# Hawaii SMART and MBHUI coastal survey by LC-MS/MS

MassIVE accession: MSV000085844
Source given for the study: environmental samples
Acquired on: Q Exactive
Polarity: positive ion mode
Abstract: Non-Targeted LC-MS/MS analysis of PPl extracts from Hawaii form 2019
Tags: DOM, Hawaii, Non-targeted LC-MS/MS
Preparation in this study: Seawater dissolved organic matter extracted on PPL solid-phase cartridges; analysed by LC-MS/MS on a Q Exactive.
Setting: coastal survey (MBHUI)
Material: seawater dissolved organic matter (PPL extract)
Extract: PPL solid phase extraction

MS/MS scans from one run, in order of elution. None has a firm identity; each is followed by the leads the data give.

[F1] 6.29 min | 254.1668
strong (>30%): 91.0547 [C7H7+] 254.1671 [precursor]
medium (5-30%): 162.1044 [C8H17ClN+ (loss of C7H8)]
weak (<5%): 93.0703 107.0857 190.1306 236.1343 236.1657 237.1488
Interpretation: Tentative composition C15H25ClN+. Likely class: Benzene and substituted derivatives.

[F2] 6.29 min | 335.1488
strong (>30%): 91.0547 [C7H7+] 95.0859 [C7H11+] 105.0703 [C8H9+] 107.0858 [C8H11+] 119.0857 [C9H11+] 121.1013 [C9H13+] 145.1012 [C11H13+] 157.1013 [C12H13+] 159.1171 [C12H15+] 171.1171 [C13H15+] 173.0962 [C12H13O+] 201.1277 [C14H17O+] 215.1065 [C14H15O2+] 229.1224 [C15H17O2+] 243.1378 [C16H19O2+ (loss of C2H4O4)] 271.1333 [C17H19O3+ (loss of CH2O2 + H2O)] 271.1691 289.1435 [C17H21O4+ (loss of CH2O2)] 289.1796 299.1277 299.1646 317.1384 [C18H21O5+ (loss of H2O)] 317.1749 335.1483 [precursor]
medium (5-30%): 133.1013 [C10H13+] 185.1321 [C14H17+] 187.1114 [C13H15O+] 275.1280 [C16H19O4+ (loss of C2H4O2)]
Interpretation: Ion C18H23O6+, likely [M+H]+ of C18H22O6; structure open.

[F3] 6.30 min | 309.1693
strong (>30%): 91.0547 [C7H7+] 95.0861 [C7H11+] 105.0702 [C8H9+] 107.0859 [C8H11+] 114.0916 119.0858 [C9H11+] 131.0856 [C10H11+] 133.1012 [C10H13+] 145.1012 [C11H13+] 157.1013 [C12H13+] 159.1167 [C12H15+] 173.0963 [C12H13O+] 185.0962 185.1322 [C14H17+] 189.0911 [C12H13O2+] 203.1066 [C13H15O2+] 227.1426 231.1015 [C14H15O3+ (loss of C3H10O2)] 231.1372 245.1167 245.1535 [C16H21O2+ (loss of CH2O2 + H2O)] 249.1105 255.1381 [C17H19O2+ (loss of 3 H2O)] 263.1267 273.1481 291.1229 291.1583 309.1692 [precursor]
Interpretation: Ion C17H25O5+, likely [M+H]+ of C17H24O5; structure open.

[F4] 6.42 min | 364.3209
strong (>30%): 91.0547 [C7H7+] 364.3209 [precursor]
medium (5-30%): 254.2477 [C16H32NO+] 256.2633 272.2582 347.1487
weak (<5%): 81.0706 84.0450 95.0859 [C7H11+] 101.0602 109.1015 111.0442 [C6H7O2+] 129.0549 136.1124 [C9H14N+] 147.0653 201.1120 238.2527 255.1381 283.1326 283.1691 301.1436 301.1797 318.1729 329.1381 329.1747 346.1667 346.2077 347.1863
Interpretation: Ion C23H42NO2+, likely [M]+ of C23H42NO2; structure open. Likely class: Benzene and substituted derivatives.

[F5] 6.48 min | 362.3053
strong (>30%): 91.0548 [C7H7+] 362.3056 [precursor]
medium (5-30%): 254.2480 [C16H32NO+] 270.2428 [C16H32NO2+ (loss of C7H8)]
weak (<5%): 79.0547 81.0705 [C6H9+] 85.0651 [C5H9O+] 93.0703 95.0861 [C7H11+] 107.0857 109.1015 [C8H13+] 111.0807 121.1014 [C9H13+] 130.0861 133.1013 135.1169 136.1123 [C9H14N+] 145.1013 216.1048 252.2321 [C16H30NO+] 253.1582 298.1494 299.1637 327.1581 344.1526 344.1879 345.1321 345.1704
Interpretation: Ion C23H40NO2+, likely [M]+ of C23H40NO2; structure open.

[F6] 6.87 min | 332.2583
strong (>30%): 91.0548 [C7H7+] 332.2584 [precursor]
medium (5-30%): 95.0860 [C7H11+] 97.0654 [C6H9O+] 164.1069 [C10H14NO+] 167.0891 169.1046 184.1155 197.1534 [C12H21O2+] 198.1492 [C11H20NO2+] 202.1260 240.1958 [C14H26NO2+ (loss of C7H8)] 248.1315 296.1671 304.1533
weak (<5%): 81.0706 [C6H9+] 85.0289 [C4H5O2+] 93.0706 [C7H9+] 102.0918 [C5H12NO+] 107.0856 [C8H11+] 109.1014 [C8H13+] 127.0579 133.1011 [C10H13+] 141.0910 [C8H13O2+] 186.1317 270.1879 286.1827 314.1782
Interpretation: Ion C21H34NO2+, likely [M]+ of C21H34NO2; structure open.

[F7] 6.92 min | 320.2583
strong (>30%): 91.0548 [C7H7+] 320.2584 [precursor]
medium (5-30%): 228.1959 [C13H26NO2+ (loss of C7H8)]
weak (<5%): 81.0705 93.0706 95.0496 105.0702 107.0861 119.0856 121.1018 123.0805 133.1013 159.1169 200.1159 201.1272 220.1341 228.1484 242.1254 256.1408 257.1545 260.1344 274.1499 284.1687 285.1117 285.1478 302.1446 302.1793 303.1593
Interpretation: Ion C20H34NO2+, likely [M]+ of C20H34NO2; structure open.
Ranked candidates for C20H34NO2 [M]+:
  16% C[N+](C)(CCCCCCCCCCC(=O)O)Cc1ccccc1 (in silico)
  84% other

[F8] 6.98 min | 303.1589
strong (>30%): 257.1531 285.1500 [C18H21O3+ (loss of H2O)] 303.1608 [precursor]
medium (5-30%): 81.0705 [C6H9+] 91.0547 [C7H7+] 95.0861 [C7H11+] 105.0703 [C8H9+] 107.0860 [C8H11+] 119.0859 [C9H11+] 123.0807 [C8H11O+] 131.0855 [C10H11+] 135.0808 [C9H11O+] 145.1013 [C11H13+] 157.1014 [C12H13+] 159.1171 [C12H15+] 161.0962 [C11H13O+] 169.1012 [C13H13+] 171.1170 [C13H15+] 183.1174 [C14H15+] 187.1122 [C13H15O+] 197.1325 [C15H17+] 211.1124 [C15H15O+ (loss of C3H8O3)] 225.1270 229.1213 239.1427 243.1374 285.1200 285.1858
Interpretation: Composition C18H23O4+; not identified further.
